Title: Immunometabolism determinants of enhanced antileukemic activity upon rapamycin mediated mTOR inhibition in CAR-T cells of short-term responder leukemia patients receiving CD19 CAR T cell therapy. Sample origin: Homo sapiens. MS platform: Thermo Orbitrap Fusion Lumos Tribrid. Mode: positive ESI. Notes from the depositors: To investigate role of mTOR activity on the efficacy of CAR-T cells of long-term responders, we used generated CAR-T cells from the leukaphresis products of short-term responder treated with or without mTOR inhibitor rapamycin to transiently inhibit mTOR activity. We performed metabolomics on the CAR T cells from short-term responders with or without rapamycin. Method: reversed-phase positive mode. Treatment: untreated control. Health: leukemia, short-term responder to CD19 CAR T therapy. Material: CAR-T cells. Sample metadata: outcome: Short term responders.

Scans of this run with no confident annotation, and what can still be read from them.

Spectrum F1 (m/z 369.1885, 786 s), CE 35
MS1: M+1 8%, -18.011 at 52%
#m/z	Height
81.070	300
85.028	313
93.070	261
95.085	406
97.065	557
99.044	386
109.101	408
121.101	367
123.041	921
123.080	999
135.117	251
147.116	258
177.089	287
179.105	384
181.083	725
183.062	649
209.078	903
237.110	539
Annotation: C17H30NaO7+; most likely C17H30O7 as [M+Na]+. No structure assigned.

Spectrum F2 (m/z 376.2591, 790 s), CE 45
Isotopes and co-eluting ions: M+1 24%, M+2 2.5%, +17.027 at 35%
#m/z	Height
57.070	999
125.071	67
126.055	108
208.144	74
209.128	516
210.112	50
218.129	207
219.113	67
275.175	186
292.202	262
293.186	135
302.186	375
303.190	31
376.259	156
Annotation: Likely CC(C)(C)C(=O)Nc1cc(NC(=O)C(C)(C)C)cc(NC(=O)C(C)(C)C)c1 (C21H33N3O3, [M+H]+). Likely class: Benzene and substituted derivatives.
Ranked candidates for C21H33N3O3 [M+H]+: CC(C)(C)C(=O)Nc1cc(NC(=O)C(C)(C)C)cc(NC(=O)C(C)(C)C)c1: 0.75; not listed: 0.25

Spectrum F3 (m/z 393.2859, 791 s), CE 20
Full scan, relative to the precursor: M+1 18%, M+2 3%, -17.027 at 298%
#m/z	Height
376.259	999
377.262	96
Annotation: Mass differences fit NH3 to 376.259. Tentative composition C21H37N4O3+.

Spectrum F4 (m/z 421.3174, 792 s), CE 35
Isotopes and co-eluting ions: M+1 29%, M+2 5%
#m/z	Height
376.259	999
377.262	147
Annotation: Mass differences fit C2H7N to 376.259. Tentative composition C23H41N4O3+.

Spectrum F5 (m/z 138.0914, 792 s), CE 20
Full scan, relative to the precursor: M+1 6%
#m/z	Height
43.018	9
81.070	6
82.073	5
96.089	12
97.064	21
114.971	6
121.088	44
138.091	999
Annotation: Tentative composition C8H12NO+.

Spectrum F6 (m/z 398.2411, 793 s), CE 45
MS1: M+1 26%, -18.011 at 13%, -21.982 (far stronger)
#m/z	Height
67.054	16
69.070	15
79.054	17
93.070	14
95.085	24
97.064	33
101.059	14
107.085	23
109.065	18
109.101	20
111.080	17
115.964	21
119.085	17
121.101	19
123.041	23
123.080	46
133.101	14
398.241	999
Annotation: C21H33N3NaO3+; most likely C21H33N3O3 as [M+Na]+. No structure assigned. Another ion of the same compound would help confirm this.

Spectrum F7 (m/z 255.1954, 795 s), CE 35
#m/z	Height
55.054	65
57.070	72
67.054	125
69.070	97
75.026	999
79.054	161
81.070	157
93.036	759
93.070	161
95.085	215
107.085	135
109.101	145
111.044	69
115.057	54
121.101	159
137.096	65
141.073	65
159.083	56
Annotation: Tentative composition C15H27O3+. Some main peaks are unassigned, so the spectrum may be mixed. The spectrum may be mixed.

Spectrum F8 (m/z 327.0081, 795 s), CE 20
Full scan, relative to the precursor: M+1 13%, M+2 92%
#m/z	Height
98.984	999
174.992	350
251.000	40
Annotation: Tentative composition C9H19Cl3O4P+.
Ranked candidates for C9H18Cl3O4P [M+H]+: Tris(2-chloropropyl) phosphate, CC(Cl)COP(=O)(OCC(C)Cl)OCC(C)Cl: 0.19; Tris(1-chloro-2-propyl)phosphate, CC(CCl)OP(=O)(OC(C)CCl)OC(C)CCl: 0.17; bis(1-chloropropan-2-yl) 2-chloropropyl phosphate, CC(Cl)COP(=O)(OC(C)CCl)OC(C)CCl: 0.06; 1-chloropropan-2-yl bis(2-chloropropyl) phosphate, CC(Cl)COP(=O)(OCC(C)Cl)OC(C)CCl: 0.04; Tris(3-chloropropyl) phosphate, O=P(OCCCCl)(OCCCCl)OCCCCl: 0.04; not listed: 0.50

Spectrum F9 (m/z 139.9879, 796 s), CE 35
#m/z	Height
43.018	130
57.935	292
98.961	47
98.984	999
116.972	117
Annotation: Likely inorganic or metal-containing ion. This scan alone may not settle the call.

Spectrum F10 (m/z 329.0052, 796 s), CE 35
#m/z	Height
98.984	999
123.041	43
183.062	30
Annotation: Tentative composition C9H19Cl3O4P+. What was isolated is the M+2 isotope of that ion. The spectrum may be mixed.

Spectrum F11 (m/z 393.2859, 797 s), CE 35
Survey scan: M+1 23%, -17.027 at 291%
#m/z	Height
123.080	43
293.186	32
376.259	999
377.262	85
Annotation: Mass differences fit NH3 to 376.259. [M+NH4]+ of C21H33N3O3; best candidate, uncertain: CC(C)(C)C(=O)Nc1cc(NC(=O)C(C)(C)C)cc(NC(=O)C(C)(C)C)c1. Likely class: Benzene and substituted derivatives.
Ranked candidates for C21H33N3O3 [M+NH4]+: CC(C)(C)C(=O)Nc1cc(NC(=O)C(C)(C)C)cc(NC(=O)C(C)(C)C)c1: 0.63; N-[3,5-bis(2-methylbutanoylamino)phenyl]-2-methylbutanamide, CCC(C)C(=O)Nc1cc(NC(=O)C(C)CC)cc(NC(=O)C(C)CC)c1: 0.05; not listed: 0.32

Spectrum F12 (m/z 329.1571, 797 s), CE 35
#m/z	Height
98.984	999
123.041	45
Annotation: Ranked ion formulas (unconfirmed): C14H26NaO7+ (score 0.72, explains 100%). If right, neutral C14H26O7, [M+Na]+. The spectrum may be mixed.

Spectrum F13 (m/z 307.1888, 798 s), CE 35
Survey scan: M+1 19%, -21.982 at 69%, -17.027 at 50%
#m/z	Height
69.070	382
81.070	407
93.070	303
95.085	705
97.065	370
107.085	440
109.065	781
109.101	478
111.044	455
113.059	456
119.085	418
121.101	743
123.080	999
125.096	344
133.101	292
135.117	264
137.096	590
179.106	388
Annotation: Tentative composition C16H28NaO4+. Another ion of the same compound would help confirm this.

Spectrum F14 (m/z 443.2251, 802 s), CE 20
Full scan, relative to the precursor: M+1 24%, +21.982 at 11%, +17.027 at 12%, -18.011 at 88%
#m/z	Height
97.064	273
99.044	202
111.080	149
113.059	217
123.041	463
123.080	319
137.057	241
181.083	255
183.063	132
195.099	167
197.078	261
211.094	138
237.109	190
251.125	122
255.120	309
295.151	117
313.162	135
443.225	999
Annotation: Tentative composition C20H36NaO9+. This scan alone may not settle the call.

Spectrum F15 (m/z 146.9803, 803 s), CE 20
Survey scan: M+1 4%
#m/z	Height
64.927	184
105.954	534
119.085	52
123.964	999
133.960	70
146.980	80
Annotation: Likely inorganic or metal-containing ion.

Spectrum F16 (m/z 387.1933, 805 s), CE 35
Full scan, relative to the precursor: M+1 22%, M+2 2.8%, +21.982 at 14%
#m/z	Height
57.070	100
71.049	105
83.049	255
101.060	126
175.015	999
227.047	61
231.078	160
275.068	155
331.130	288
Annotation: Mass differences fit C4H8 to 331.130. By mass alone: 101.060 C5H9O2+, 83.049 C5H7O+, 71.049 C4H7O+. Ranked ion formulas (unconfirmed): C19H32O6P+ (score 0.78, explains 85%). If right, neutral C19H31O6P, [M+H]+.

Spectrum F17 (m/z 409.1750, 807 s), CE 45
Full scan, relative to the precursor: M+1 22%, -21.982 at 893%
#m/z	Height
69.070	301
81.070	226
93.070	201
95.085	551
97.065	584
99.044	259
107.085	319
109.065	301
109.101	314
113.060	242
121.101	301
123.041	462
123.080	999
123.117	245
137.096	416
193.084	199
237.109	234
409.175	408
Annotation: Tentative composition C21H26N2NaO5+. Another ion of the same compound would help confirm this.

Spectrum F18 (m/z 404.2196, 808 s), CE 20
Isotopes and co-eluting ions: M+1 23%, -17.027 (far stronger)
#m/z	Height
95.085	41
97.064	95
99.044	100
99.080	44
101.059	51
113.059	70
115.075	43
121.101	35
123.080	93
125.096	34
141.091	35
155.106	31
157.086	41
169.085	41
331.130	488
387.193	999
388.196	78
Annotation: Mass differences fit NH3 to 387.193. By mass alone: 123.080 C8H11O+, 99.044 C5H7O2+, 97.064 C6H9O+. Ranked ion formulas (unconfirmed): C19H35NO6P+ (score 0.51, explains 95%). If right, neutral C19H31O6P, [M+NH4]+.

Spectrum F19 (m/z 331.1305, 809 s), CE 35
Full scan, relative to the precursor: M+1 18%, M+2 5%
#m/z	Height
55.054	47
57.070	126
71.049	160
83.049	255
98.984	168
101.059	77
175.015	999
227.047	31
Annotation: Tentative composition C12H24N2NaO5S+. The call may need more than this one scan.

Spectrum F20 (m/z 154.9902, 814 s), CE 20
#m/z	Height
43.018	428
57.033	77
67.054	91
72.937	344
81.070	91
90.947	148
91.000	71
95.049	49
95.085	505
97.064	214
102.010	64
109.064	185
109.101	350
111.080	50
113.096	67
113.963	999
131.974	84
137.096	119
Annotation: By mass alone: 43.018 C2H3O+.

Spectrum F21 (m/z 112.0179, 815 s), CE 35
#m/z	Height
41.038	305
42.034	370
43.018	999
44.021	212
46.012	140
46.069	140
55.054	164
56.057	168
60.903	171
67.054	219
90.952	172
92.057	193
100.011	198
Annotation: No annotation.

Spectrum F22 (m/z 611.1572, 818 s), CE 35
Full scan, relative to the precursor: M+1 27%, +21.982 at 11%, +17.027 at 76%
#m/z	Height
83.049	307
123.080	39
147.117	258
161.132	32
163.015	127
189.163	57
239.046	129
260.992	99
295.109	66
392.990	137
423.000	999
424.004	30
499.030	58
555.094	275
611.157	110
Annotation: Mass differences fit C4H8 to 555.094. By mass alone: 147.117 C11H15+, 83.049 C5H7O+.

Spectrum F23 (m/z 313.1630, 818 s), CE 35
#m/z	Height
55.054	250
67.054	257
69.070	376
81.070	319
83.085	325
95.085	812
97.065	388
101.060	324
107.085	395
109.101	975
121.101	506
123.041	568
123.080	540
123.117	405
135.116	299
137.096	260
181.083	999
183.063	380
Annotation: C14H26NaO6+; most likely C14H26O6 as [M+Na]+. No structure assigned. The spectrum may be mixed.

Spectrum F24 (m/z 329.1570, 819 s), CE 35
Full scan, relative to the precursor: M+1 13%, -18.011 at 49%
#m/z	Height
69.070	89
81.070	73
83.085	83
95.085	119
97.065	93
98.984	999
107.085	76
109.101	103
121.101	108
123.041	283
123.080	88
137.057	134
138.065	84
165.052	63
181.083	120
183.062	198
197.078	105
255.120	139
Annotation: Tentative composition C14H26NaO7+. The call may need more than this one scan.

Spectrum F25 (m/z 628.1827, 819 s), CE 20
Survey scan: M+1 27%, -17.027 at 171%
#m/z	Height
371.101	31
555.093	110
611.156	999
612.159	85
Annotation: Mass differences fit NH3 to 611.156. Ranked ion formulas (unconfirmed): C28H32F2NO13+ (score 0.15, explains 70%); C28H37BrF2N3O6+ (score 0.14, explains 70%); C32H32ClN3NaO7+ (score 0.09, explains 70%).
